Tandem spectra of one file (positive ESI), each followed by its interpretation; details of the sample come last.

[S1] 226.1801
55.055 / 9 = C4H7+ | 69.070 / 10 = C5H9+ | 81.070 / 20 = C6H9+ | 83.086 / 19 = C6H11+ | 90.977 / 100 |
93.070 / 10 = C7H9+ | 95.086 / 18 = C7H11+ | 97.101 / 13 = C7H13+ | 107.086 / 18 = C8H11+ | 109.101 / 13 = C8H13+ |
121.101 / 18 = C9H13+ | 123.081 / 13 = C8H11O+ | 149.060 / 9 | 163.148 / 21 = C12H19+ | 180.175 / 39 = C12H22N+ |
208.170 / 11 = C13H22NO+ | 209.154 / 34 = C13H21O2+ | 226.180 / 58 = C13H24NO2+ (precursor)
Which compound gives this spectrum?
Ion formula probably C13H24NO2+. RT = 3.8 min

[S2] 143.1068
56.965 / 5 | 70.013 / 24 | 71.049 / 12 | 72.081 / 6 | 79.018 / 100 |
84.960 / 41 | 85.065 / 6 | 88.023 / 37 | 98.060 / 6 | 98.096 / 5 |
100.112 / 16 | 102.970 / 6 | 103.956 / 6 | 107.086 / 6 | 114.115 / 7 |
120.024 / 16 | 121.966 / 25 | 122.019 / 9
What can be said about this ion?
Ion formula probably C8H15O2+. A better scan would help confirm this. Some main peaks are unassigned, so the spectrum may be mixed. RT = 3.8 min

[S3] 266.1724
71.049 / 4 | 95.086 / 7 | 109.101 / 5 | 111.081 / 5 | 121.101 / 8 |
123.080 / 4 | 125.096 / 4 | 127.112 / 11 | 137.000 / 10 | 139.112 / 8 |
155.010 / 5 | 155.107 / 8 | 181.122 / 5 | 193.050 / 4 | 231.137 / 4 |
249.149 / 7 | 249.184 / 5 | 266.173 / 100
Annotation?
By mass alone: 155.107 C9H15O2+, 139.112 C9H15O+, 127.112 C8H15O+, 125.096 C8H13O+, 111.081 C7H11O+, 109.101 C8H13+, 95.086 C7H11+, 71.049 C4H7O+. RT = 3.8 min
